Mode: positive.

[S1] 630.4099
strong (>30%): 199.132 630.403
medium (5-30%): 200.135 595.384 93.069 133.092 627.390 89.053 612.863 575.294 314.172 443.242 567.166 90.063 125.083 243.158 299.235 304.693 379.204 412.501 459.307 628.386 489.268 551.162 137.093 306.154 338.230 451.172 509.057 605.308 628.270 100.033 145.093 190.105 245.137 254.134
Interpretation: Ion formula probably C29H60NO13+. A better scan would help confirm this. Elutes at 4.1 min.
Peak assignments: 93.069: C7H9+; 190.105: C8H16NO4+; 199.132: C11H19O3+; 243.158: C13H23O4+; 245.137: C12H21O5+; 299.235: C21H31O+; 306.154: C13H24NO7+; 314.172: C19H24NO3+; 338.230: C19H32NO4+; 630.403: precursor

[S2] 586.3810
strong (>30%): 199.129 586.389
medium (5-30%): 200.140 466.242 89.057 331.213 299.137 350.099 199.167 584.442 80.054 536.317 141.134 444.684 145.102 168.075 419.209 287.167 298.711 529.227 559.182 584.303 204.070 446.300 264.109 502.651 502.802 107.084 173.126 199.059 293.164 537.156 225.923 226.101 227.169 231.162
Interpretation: Ion formula probably C27H56NO12+. A better scan would help confirm this. Some main peaks are unassigned, so the spectrum may be mixed. Elutes at 4.1 min.

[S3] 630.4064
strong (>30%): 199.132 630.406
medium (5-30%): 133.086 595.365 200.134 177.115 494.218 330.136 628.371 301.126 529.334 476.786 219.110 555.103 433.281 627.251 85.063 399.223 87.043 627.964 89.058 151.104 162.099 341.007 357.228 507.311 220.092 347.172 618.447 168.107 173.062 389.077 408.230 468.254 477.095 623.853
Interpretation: Losses from the precursor: H2O + NH3 to 595.365. Small ions: 87.043 C4H7O2+. Elutes at 4.1 min.

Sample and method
Species: Homo sapiens
Acquired on: maXis
Study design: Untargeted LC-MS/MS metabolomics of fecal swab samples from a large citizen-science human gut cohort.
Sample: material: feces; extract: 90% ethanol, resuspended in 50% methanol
Title: AmericanGut3K dataset
